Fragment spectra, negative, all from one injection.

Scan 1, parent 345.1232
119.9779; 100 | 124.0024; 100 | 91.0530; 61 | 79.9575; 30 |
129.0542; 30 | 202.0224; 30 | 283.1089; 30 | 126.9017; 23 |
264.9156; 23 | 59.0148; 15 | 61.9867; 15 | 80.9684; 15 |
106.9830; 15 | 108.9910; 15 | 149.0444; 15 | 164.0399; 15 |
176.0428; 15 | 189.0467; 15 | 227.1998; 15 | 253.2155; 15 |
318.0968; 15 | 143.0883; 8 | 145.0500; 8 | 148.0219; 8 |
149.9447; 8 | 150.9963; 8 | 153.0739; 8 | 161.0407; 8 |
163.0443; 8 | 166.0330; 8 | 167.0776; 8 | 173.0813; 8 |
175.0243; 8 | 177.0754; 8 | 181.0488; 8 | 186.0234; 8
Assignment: Low-mass fragments fit 143.0883 C11H11-, 59.0148 C2H3O2-. Elutes at 50 s.

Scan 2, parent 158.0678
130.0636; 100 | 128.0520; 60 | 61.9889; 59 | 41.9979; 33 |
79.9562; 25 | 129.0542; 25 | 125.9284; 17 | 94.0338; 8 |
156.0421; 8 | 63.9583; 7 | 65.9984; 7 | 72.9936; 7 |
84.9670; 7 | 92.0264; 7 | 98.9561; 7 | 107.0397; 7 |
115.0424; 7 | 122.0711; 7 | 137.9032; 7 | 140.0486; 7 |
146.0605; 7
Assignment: Not annotated. Elutes at 51 s.

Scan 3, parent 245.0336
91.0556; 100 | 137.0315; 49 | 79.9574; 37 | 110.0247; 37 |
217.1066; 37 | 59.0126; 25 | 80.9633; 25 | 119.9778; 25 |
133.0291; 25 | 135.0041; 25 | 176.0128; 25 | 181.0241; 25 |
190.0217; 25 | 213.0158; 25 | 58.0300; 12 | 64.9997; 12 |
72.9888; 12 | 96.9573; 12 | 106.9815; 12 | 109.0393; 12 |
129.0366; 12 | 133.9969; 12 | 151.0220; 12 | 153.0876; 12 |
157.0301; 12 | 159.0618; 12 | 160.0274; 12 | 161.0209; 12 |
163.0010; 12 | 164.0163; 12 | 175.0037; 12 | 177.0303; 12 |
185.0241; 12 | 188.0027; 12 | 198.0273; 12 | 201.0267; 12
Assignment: Low-mass fragments fit 58.0300 C2H4NO-. Candidate ion formulas, none certain: C7H9N4O4S-, score 0.30. Elutes at 51 s.

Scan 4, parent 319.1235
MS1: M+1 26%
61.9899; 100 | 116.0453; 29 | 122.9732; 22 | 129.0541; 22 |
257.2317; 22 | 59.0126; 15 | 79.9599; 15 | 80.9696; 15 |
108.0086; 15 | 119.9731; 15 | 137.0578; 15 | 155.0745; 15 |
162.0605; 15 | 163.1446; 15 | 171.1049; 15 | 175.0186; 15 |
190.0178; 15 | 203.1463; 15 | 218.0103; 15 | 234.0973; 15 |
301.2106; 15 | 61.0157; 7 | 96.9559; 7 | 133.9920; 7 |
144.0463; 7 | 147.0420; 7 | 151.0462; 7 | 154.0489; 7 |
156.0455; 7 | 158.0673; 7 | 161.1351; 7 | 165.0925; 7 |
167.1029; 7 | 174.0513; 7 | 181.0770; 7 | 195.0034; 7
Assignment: Neutral losses: C8H13NO5 to 116.0453. Low-mass fragments fit 161.1351 C12H17-. Elutes at 52 s.

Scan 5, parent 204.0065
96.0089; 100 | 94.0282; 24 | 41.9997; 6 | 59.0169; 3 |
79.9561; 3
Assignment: Candidate ion formulas, none certain: C5H6N3O4S-, score 0.16; C7H7ClNO4-, score 0.12. Elutes at 53 s.

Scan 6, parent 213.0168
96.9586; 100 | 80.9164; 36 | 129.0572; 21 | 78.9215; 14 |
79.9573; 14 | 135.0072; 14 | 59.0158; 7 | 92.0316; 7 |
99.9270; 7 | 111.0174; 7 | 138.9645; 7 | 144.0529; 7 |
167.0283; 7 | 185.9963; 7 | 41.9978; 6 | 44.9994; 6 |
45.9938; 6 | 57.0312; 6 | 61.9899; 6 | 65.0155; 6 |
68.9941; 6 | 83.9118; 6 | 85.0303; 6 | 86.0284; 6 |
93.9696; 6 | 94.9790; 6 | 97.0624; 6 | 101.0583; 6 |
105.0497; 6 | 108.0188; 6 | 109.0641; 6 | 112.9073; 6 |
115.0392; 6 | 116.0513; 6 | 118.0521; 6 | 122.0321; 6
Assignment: Low-mass fragments fit 85.0303 C4H5O2-, 59.0158 C2H3O2-. Elutes at 54 s.

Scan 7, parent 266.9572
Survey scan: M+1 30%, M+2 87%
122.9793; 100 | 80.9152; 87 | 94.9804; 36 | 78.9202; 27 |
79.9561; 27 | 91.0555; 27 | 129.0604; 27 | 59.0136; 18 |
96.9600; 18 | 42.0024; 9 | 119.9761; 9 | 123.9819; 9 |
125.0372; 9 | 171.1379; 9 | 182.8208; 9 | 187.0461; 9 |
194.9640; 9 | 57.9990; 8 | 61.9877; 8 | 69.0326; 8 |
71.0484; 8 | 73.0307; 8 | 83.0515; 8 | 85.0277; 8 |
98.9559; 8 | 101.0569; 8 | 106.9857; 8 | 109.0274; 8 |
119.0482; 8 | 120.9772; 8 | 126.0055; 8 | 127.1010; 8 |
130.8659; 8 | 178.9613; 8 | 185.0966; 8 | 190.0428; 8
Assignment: Low-mass fragments fit 59.0136 C2H3O2-. Elutes at 54 s.

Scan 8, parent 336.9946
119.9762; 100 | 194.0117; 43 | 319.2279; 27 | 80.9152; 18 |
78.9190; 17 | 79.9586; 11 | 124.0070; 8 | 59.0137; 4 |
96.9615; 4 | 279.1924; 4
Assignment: Candidate ion formulas, none certain: C13H9N2O5S2-, score 0.32. The spectrum may be mixed. Elutes at 57 s.

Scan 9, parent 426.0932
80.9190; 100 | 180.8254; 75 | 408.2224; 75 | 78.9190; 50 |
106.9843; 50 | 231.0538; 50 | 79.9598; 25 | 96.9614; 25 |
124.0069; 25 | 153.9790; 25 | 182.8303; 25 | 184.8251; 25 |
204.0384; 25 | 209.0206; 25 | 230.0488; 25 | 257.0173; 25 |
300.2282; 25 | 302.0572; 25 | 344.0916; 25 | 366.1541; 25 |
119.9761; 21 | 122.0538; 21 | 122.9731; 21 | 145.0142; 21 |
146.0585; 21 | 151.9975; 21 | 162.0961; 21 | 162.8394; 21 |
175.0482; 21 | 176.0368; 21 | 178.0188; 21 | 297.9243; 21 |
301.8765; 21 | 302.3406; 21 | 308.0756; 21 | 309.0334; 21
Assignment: No confident match or formula. Elutes at 58 s.

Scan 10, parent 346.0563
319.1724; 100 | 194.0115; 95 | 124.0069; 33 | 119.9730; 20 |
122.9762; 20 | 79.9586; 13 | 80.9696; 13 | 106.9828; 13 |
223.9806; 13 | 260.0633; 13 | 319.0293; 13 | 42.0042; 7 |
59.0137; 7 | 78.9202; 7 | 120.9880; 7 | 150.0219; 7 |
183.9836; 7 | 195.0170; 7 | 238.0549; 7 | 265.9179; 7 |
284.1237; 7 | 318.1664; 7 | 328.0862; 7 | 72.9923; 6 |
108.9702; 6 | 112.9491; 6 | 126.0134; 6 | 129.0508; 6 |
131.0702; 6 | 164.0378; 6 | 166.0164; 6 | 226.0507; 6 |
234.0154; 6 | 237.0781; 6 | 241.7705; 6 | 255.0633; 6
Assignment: Low-mass fragments fit 72.9923 C2HO3-, 59.0137 C2H3O2-. The spectrum may be mixed. Elutes at 60 s.

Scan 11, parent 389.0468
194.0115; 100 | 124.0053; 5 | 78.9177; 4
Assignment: Candidate ion formulas, none certain: C14H17N2O7S2-, score 0.25. Elutes at 60 s.

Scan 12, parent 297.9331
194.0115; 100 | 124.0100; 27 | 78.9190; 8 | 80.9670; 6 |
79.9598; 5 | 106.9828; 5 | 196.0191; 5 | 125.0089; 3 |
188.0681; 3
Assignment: Candidate ion formulas, none certain: C8H6Cl2NO5S-, score 0.10. Elutes at 60 s.

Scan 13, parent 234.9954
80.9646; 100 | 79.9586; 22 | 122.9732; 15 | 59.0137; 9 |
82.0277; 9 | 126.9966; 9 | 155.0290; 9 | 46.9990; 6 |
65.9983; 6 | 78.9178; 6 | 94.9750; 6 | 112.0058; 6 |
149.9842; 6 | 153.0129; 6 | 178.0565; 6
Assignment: Candidate ion formulas, none certain: C5H7N4O3S2-, score 0.52. The first would be C5H8N4O3S2 as [M-H]-. If C5H7N4O3S2-: assigned ions: 126.9966 C4H3N2OS-, 112.0058 C4H2NO3-, 80.9646 HO3S-, 65.9983 C3NO-, 59.0137 C2H3O2-. Elutes at 61 s.

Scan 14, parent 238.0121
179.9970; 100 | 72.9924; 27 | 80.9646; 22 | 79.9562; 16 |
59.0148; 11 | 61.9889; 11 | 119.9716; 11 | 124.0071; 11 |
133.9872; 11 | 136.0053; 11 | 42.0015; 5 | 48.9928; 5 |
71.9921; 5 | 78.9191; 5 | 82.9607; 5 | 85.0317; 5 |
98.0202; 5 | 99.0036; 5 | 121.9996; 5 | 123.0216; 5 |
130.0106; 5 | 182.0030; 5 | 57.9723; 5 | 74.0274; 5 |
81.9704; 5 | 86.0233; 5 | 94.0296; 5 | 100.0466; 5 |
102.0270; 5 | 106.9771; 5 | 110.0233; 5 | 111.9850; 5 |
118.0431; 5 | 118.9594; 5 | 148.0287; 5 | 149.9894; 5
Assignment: Low-mass fragments fit 85.0317 C4H5O2-, 72.9924 C2HO3-, 59.0148 C2H3O2-. Elutes at 63 s.

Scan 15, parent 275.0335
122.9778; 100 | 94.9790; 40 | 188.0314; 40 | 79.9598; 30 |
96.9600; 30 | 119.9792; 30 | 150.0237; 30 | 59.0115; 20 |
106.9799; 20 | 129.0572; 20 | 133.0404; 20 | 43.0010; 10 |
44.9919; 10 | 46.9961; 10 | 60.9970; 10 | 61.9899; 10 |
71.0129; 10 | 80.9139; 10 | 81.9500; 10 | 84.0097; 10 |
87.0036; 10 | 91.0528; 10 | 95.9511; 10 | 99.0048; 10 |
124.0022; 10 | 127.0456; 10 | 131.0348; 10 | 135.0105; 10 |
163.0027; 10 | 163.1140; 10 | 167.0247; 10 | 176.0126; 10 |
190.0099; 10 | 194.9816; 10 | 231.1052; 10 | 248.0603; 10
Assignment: Low-mass fragments fit 84.0097 C3H2NO2-, 71.0129 C3H3O2-. The spectrum may be mixed. Elutes at 63 s.

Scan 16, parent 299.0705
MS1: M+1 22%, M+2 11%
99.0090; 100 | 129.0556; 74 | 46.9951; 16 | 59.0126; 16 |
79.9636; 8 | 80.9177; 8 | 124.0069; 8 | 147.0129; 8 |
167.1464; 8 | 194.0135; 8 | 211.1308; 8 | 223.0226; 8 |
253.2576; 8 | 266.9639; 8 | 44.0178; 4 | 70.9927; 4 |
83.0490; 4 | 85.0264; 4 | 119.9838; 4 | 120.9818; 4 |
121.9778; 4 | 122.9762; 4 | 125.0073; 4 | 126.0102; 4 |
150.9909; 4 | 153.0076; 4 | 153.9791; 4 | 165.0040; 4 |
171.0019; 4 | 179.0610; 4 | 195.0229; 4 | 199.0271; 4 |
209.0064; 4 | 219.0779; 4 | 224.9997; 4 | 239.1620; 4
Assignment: Candidate ion formulas, none certain: C12H15N2O5S-, score 0.33. Elutes at 64 s.

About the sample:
Species: Haliotis discus hannai
MS platform: ABI Sciex 5600 TripleTOF
Study design: Juvenile Pacific abalone were acclimated at 10 °C or 30 °C for 62 days, then exposed to acute 31 °C heat stress. Hepatopancreas metabolomes were compared before and after heat exposure to study metabolic adaptation to heat.
Treatment: 31 °C acute heat for 3 hours
Material: hepatopancreas
Method: negative ion mode, HILIC
Acclimation: 30 °C for 62 days
Sample: chromatography: HILIC; Acquity UPLC BEH Amide (100 x 2.1mm, 1.7µm)
Project: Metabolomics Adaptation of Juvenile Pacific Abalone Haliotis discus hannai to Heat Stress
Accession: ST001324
